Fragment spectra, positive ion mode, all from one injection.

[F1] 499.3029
59.0497 = 100 C3H7O+ / 81.0701 = 27 C6H9+ / 95.0857 = 42 C7H11+ / 107.0854 = 33 C8H11+ / 109.1013 = 27 C8H13+ / 115.0756 = 48 C6H11O2+ / 117.0911 = 40 C6H13O2+ / 119.0854 = 30 C9H11+ / 121.1014 = 29 C9H13+ / 145.1014 = 25 C11H13+ / 147.1170 = 29 C11H15+ / 159.1173 = 48 C12H15+ / 161.1324 = 40 C12H17+ / 173.1326 = 70 C13H17+ / 175.1482 = 25 C13H19+ / 187.1484 = 42 C14H19+ / 199.1486 = 25 C15H19+ / 219.1376 = 27 C14H19O2+
Annotation: Ion formula probably C30H43O6+. This scan alone may not settle the call. (p = 0.75). Retention 4.1 min.

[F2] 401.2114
70.0656 = 24 C4H8N+ / 71.0858 = 11 C5H11+ / 81.0703 = 19 C6H9+ / 95.0856 = 18 C7H11+ / 121.1012 = 10 C9H13+ / 145.0606 = 18 C5H9N2O3+ / 155.1436 = 12 C10H19O+ / 162.0221 = 18 C5H8NO3S+ / 179.0486 = 18 / 222.1856 = 89 C14H24NO+ / 223.1888 = 14 / 262.1805 = 12 C16H24NO2+ / 280.1730 = 50 C16H26NOS+ / 281.1764 = 11 / 308.1673 = 100 C17H26NO2S+ / 309.1703 = 25 / 321.2436 = 11 / 382.3134 = 11
Annotation: Likely formula C19H32N2O5S ([M+H]+, ion C19H33N2O5S+). (p = 0.77). Retention 4.1 min.

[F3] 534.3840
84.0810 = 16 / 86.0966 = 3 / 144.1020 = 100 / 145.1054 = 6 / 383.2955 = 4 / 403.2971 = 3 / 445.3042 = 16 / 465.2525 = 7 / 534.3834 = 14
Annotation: By mass alone: 84.0810 C5H10N+. Often a marker: 84.0810 (lysine or pipecolate immonium); isomers are possible. Candidate ion formulas, none certain: C28H56NO6S+, score 0.30. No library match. Retention 4.1 min.

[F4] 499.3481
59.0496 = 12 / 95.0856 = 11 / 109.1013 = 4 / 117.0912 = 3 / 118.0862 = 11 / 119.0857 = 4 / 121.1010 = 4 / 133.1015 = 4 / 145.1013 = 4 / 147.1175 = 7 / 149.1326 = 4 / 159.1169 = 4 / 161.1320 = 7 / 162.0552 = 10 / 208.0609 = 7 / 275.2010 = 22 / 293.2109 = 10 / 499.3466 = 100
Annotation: By mass alone: 161.1320 C12H17+, 159.1169 C12H15+, 149.1326 C11H17+, 147.1175 C11H15+, 145.1013 C11H13+, 133.1015 C10H13+, 121.1010 C9H13+, 119.0857 C9H11+, 118.0862 C5H12NO2+, 109.1013 C8H13+, 95.0856 C7H11+, 59.0496 C3H7O+. No confident formula. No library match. Retention 4.2 min.

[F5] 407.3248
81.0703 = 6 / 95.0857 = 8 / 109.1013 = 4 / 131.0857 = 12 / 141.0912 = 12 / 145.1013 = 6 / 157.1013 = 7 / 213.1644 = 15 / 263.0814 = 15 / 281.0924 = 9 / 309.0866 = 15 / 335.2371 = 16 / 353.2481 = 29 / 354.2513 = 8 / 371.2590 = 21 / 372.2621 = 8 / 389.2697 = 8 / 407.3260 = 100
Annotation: By mass alone: 157.1013 C12H13+, 145.1013 C11H13+, 131.0857 C10H11+, 109.1013 C8H13+, 95.0857 C7H11+, 81.0703 C6H9+. No confident formula. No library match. Retention 4.2 min.

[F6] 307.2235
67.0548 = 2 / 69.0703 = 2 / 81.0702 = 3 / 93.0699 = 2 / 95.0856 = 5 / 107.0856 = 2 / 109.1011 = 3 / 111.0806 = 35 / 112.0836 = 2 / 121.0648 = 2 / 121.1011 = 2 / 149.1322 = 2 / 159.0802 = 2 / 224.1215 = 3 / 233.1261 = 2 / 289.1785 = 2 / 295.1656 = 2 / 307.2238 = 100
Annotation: By mass alone: 109.1011 C8H13+, 107.0856 C8H11+, 95.0856 C7H11+, 93.0699 C7H9+, 81.0702 C6H9+, 69.0703 C5H9+, 67.0548 C5H7+. No confident formula. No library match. Retention 4.3 min.

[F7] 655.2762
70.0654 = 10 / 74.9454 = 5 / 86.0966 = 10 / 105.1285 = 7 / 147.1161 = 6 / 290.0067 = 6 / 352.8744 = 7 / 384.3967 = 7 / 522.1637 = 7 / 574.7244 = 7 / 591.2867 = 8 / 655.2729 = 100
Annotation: Ion formula probably C36H39N4O8+. This scan alone may not settle the call. Retention 4.2 min.

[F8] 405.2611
62.9823 = 26 / 81.0702 = 23 C6H9+ / 93.0699 = 15 C7H9+ / 95.0855 = 22 C7H11+ / 107.0858 = 14 C8H11+ / 109.1014 = 7 C8H13+ / 121.1014 = 15 C9H13+ / 135.1171 = 13 C10H15+ / 147.1169 = 13 C11H15+ / 323.2578 = 14 C20H35O3+ / 333.2221 = 11 C24H29O+ / 341.1717 = 51 / 342.1798 = 18 / 351.2333 = 22 C24H31O2+ / 369.2417 = 23 C24H33O3+ / 375.2523 = 12 C23H35O4+ / 387.2551 = 17 C24H35O4+ / 405.2618 = 100 precursor
Annotation: Likely formula C24H36O5 ([M+H]+, ion C24H37O5+). Class: Steroids and steroid derivatives. This scan alone may not settle the call. (p = 0.79). Retention 4.2 min.
Possible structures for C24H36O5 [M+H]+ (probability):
4% 6,7-diketolithocholic acid, CC(CCC(=O)O)C1CCC2C3C(=O)C(=O)C4CC(O)CCC4(C)C3CCC12C
3% CC(CCC(=O)O)C1CCC2C3CCC4CC(O)C(=O)C(=O)C4(C)C3CCC12C
3% 2beta,3beta-Dihydroxy-6-oxo-5alpha-chol-7-en-24-oic acid, CC(CCC(=O)O)C1CCC2C3=CC(=O)C4CC(O)C(O)CC4(C)C3CCC21C
90% something else

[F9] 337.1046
62.0605 = 4 / 81.0702 = 6 C6H9+ / 85.0286 = 69 C4H5O2+ / 86.0318 = 4 / 93.0701 = 4 C7H9+ / 95.0856 = 6 C7H11+ / 97.0286 = 24 C5H5O2+ / 107.0859 = 4 C8H11+ / 109.1013 = 5 C8H13+ / 115.0393 = 8 C5H7O3+ / 123.1172 = 5 / 127.0392 = 15 C6H7O3+ / 175.0606 = 15 C7H11O5+ / 225.1408 = 4 / 234.1459 = 5 / 256.1395 = 8 / 265.1457 = 4 / 337.1047 = 100 precursor
Annotation: Ion formula probably C18H18NaO5+. This scan alone may not settle the call. (p = 0.81). Retention 4.4 min.

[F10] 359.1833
62.0605 = 4 / 67.0547 = 3 C5H7+ / 81.0701 = 7 C6H9+ / 93.0699 = 5 C7H9+ / 95.0855 = 7 C7H11+ / 105.0336 = 11 C7H5O+ / 107.0858 = 6 C8H11+ / 109.1011 = 4 C8H13+ / 119.0857 = 3 C9H11+ / 121.1015 = 4 C9H13+ / 135.1167 = 4 C10H15+ / 147.1173 = 3 C11H15+ / 161.1326 = 4 C12H17+ / 162.1364 = 3 / 163.0756 = 33 C10H11O2+ / 341.1723 = 10 C19H26NaO4+ / 342.1749 = 3 / 359.1836 = 100 precursor
Annotation: Likely formula C19H28O5 ([M+Na]+, ion C19H28NaO5+). (p = 0.90). Retention 4.3 min.

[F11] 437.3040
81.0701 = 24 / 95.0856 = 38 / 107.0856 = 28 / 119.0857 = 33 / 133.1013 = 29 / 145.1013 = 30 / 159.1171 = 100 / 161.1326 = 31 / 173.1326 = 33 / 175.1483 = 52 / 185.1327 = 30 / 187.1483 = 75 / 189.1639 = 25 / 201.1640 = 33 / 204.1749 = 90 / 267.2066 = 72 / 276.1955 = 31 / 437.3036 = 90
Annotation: By mass alone: 173.1326 C13H17+, 161.1326 C12H17+, 159.1171 C12H15+, 145.1013 C11H13+, 133.1013 C10H13+, 119.0857 C9H11+, 107.0856 C8H11+, 95.0856 C7H11+, 81.0701 C6H9+. No confident formula. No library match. Retention 4.3 min.

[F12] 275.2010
57.0705 = 17 C4H9+ / 61.0112 = 23 / 69.0704 = 23 C5H9+ / 81.0701 = 33 C6H9+ / 83.0860 = 30 C6H11+ / 91.0545 = 20 C7H7+ / 93.0702 = 21 C7H9+ / 95.0856 = 19 C7H11+ / 97.1016 = 25 C7H13+ / 105.0702 = 21 C8H9+ / 107.0854 = 27 C8H11+ / 119.0857 = 32 C9H11+ / 121.1012 = 26 C9H13+ / 133.1013 = 38 C10H13+ / 163.1483 = 64 C12H19+ / 181.1587 = 48 C12H21O+ / 259.1725 = 100 / 275.2010 = 69 precursor
Annotation: Ion formula C18H27O2+; adduct and structure open. (p = 1.00). Retention 4.2 min.

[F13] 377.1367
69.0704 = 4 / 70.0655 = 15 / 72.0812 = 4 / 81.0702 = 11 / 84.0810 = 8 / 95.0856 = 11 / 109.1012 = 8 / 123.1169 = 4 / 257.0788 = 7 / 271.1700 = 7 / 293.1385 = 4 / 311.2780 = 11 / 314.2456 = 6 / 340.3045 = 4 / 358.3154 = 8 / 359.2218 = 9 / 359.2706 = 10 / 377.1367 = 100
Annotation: By mass alone: 123.1169 C9H15+, 109.1012 C8H13+, 95.0856 C7H11+, 84.0810 C5H10N+, 81.0702 C6H9+, 72.0812 C4H10N+, 70.0655 C4H8N+, 69.0704 C5H9+. Often a marker: 84.0810 (lysine or pipecolate immonium), 70.0655 (proline immonium); isomers are possible. No confident formula. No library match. Retention 4.1 min.

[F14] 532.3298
81.0702 = 18 C6H9+ / 95.0857 = 29 C7H11+ / 107.0855 = 13 C8H11+ / 109.1013 = 100 C8H13+ / 127.1118 = 73 C8H15O+ / 159.1173 = 15 C12H15+ / 187.1485 = 13 C14H19+ / 225.1635 = 22 C17H21+ / 237.1641 = 12 C18H21+ / 251.1797 = 28 C19H23+ / 255.2113 = 29 C19H27+ / 281.2268 = 15 C21H29+ / 363.3045 = 78 / 364.3082 = 26 / 381.3160 = 63 / 382.3180 = 18 / 399.3272 = 48 C24H47O2S+ / 400.3304 = 14
Annotation: Ion formula probably C27H50NO7S+. (p = 0.54). Retention 4.4 min.

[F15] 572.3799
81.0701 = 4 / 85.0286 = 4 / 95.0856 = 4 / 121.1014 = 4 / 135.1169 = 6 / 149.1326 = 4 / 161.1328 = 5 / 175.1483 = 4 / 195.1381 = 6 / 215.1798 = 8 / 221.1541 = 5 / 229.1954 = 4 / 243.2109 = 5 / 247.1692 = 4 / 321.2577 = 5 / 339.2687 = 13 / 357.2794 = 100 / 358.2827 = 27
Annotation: Ion formula C30H54NO9+; adduct and structure open. Some main peaks are unassigned, so the spectrum may be mixed. Retention 4.3 min.

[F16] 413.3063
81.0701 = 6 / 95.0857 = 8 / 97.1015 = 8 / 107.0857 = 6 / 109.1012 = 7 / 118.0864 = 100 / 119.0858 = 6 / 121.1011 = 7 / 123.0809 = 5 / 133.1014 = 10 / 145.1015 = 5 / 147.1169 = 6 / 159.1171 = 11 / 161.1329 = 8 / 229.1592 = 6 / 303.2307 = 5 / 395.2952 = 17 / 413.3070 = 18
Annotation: Ion formula C27H41O3+; adduct and structure open. Some main peaks are unassigned, so the spectrum may be mixed. Retention 4.2 min.

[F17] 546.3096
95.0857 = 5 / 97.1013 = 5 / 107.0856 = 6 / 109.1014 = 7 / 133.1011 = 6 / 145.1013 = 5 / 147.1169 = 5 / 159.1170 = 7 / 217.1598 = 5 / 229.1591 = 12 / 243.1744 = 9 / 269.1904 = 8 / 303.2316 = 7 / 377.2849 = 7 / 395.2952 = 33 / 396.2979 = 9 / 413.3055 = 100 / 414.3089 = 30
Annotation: Ion formula probably C27H48NO8S+. Retention 4.2 min.

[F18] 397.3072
67.0547 = 12 C5H7+ / 70.0655 = 100 C4H8N+ / 81.0701 = 20 C6H9+ / 88.0757 = 12 C4H10NO+ / 95.0857 = 25 C7H11+ / 109.1013 = 27 C8H13+ / 121.1013 = 13 C9H13+ / 229.1951 = 14 / 267.1739 = 13 / 280.2633 = 20 C18H34NO+ / 314.2469 = 18 C21H32NO+ / 332.2593 = 25 C21H34NO2+ / 357.2798 = 22 / 361.2852 = 79 C22H37N2O2+ / 362.2902 = 20 / 379.2956 = 70 C22H39N2O3+ / 380.2990 = 17 / 397.3074 = 45 precursor
Annotation: Likely formula C22H40N2O4 ([M+H]+, ion C22H41N2O4+). (p = 0.72). Retention 4.3 min.

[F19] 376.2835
67.0546 = 8 C5H7+ / 70.0655 = 24 C4H8N+ / 72.0812 = 6 C4H10N+ / 81.0701 = 10 C6H9+ / 83.0855 = 4 C6H11+ / 95.0858 = 12 C7H11+ / 109.1011 = 8 C8H13+ / 147.0804 = 6 C10H11O+ / 175.0754 = 7 C11H11O2+ / 201.0904 = 10 C13H13O2+ / 271.1696 = 9 / 310.2741 = 22 C19H36NO2+ / 311.2754 = 6 / 339.3018 = 12 / 342.2427 = 14 C22H32NO2+ / 357.3127 = 11 / 359.2691 = 26 / 376.2852 = 100 precursor
Annotation: Ion formula probably C23H38NO3+. (p = 0.78). Retention 4.1 min.

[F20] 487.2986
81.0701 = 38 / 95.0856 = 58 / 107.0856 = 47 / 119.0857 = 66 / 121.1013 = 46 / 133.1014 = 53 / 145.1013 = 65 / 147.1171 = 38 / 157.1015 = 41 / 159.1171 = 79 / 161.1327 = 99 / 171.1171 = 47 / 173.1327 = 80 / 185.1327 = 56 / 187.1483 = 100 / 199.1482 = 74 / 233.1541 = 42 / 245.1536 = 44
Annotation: By mass alone: 173.1327 C13H17+, 171.1171 C13H15+, 161.1327 C12H17+, 159.1171 C12H15+, 157.1015 C12H13+, 147.1171 C11H15+, 145.1013 C11H13+, 133.1014 C10H13+, 121.1013 C9H13+, 119.0857 C9H11+, 107.0856 C8H11+, 95.0856 C7H11+, 81.0701 C6H9+. Candidate ion formulas, none certain: C28H43N2O3S+, score 0.17. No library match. Retention 4.1 min.

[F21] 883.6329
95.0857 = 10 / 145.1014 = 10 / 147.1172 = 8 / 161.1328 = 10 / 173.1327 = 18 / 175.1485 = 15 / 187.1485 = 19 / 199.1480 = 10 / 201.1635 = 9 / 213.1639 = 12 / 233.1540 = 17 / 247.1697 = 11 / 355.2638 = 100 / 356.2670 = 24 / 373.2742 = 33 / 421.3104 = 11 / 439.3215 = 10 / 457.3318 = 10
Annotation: By mass alone: 173.1327 C13H17+, 161.1328 C12H17+, 147.1172 C11H15+, 145.1014 C11H13+, 95.0857 C7H11+. No confident formula. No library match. Retention 4.3 min.

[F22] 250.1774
59.0497 = 9 C3H7O+ / 67.0546 = 5 C5H7+ / 69.0700 = 2 C5H9+ / 81.0703 = 9 C6H9+ / 87.0443 = 2 C4H7O2+ / 93.0699 = 2 C7H9+ / 95.0857 = 8 C7H11+ / 107.0854 = 4 C8H11+ / 109.1011 = 5 C8H13+ / 121.1012 = 5 C9H13+ / 123.0805 = 1 C8H11O+ / 135.1167 = 6 C10H15+ / 149.1329 = 2 C11H17+ / 161.0961 = 3 / 205.1232 = 2 / 214.1601 = 1 / 232.1696 = 8 / 250.1777 = 100 precursor
Annotation: Tentatively 13-aminotridec-8-enoic acid, NCCCCC=CCCCCCCC(=O)O or a related isomer (C13H25NO2, [M+Na]+). This ion alone may not settle the call. (p = 0.60). Retention 4.1 min.

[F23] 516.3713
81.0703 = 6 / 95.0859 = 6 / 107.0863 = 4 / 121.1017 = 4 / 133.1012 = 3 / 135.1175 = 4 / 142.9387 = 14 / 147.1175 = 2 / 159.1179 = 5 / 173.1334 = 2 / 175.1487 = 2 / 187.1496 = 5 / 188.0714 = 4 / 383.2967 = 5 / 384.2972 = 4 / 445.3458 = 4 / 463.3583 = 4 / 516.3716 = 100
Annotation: By mass alone: 173.1334 C13H17+, 159.1179 C12H15+, 147.1175 C11H15+, 135.1175 C10H15+, 133.1012 C10H13+, 121.1017 C9H13+, 107.0863 C8H11+, 95.0859 C7H11+, 81.0703 C6H9+. No confident formula. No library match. Retention 4.2 min.

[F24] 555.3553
81.0701 = 6 C6H9+ / 95.0856 = 7 C7H11+ / 109.1014 = 6 C8H13+ / 121.1012 = 6 C9H13+ / 135.1170 = 10 C10H15+ / 147.1171 = 7 C11H15+ / 149.1327 = 9 C11H17+ / 161.1328 = 7 C12H17+ / 175.1482 = 8 C13H19+ / 189.1642 = 7 C14H21+ / 195.1382 = 7 C12H19O2+ / 215.1797 = 11 C16H23+ / 221.1541 = 6 C14H21O2+ / 277.0889 = 6 / 321.2580 = 6 / 339.2686 = 15 / 357.2793 = 100 C24H37O2+ / 358.2827 = 26
Annotation: Tentatively CC(CCC(=O)O)C1CCC2C3CCC4CC(OC5OC(CO)C(O)C(O)C5O)CCC4(C)C3CC(O)C12C or a related isomer (C30H50O9, [M+H]+). Class: Steroids and steroid derivatives. (p = 0.51). Retention 4.3 min.
Possible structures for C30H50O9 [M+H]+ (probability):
15% CC(CCC(=O)O)C1CCC2C3CC(OC4OC(CO)C(O)C(O)C4O)C4CC(O)CCC4(C)C3CCC12C
9% CC(CCC(=O)O)C1CCC2C3CCC4CC(OC5OC(CO)C(O)C(O)C5O)CCC4(C)C3CC(O)C12C
6% chenodeoxycholic acid-3-O-glucoside, CC(CCC(=O)O)C1CCC2C3C(O)CC4CC(OC5OC(CO)C(O)C(O)C5O)CCC4(C)C3CCC12C
70% something else

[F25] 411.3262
81.0702 = 41 C6H9+ / 93.0700 = 28 C7H9+ / 95.0856 = 63 C7H11+ / 96.0446 = 66 / 105.0700 = 34 C8H9+ / 107.0856 = 52 C8H11+ / 109.1013 = 31 C8H13+ / 119.0857 = 37 C9H11+ / 121.1013 = 35 C9H13+ / 133.1012 = 28 C10H13+ / 147.1170 = 33 C11H15+ / 149.1327 = 31 C11H17+ / 159.1169 = 27 C12H15+ / 161.1327 = 39 C12H17+ / 175.1484 = 34 C13H19+ / 191.1432 = 33 C13H19O+ / 245.1901 = 44 C17H25O+ / 411.3275 = 100 precursor
Annotation: Ion formula probably C28H43O2+. (p = 0.80). Retention 4.1 min.

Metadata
Sample origin: Mus musculus
Mass spectrometer: Q Exactive
Strain: C57BL/6N
Material: feces
Method: C18 UHPLC, Q Exactive, positive mode
Study: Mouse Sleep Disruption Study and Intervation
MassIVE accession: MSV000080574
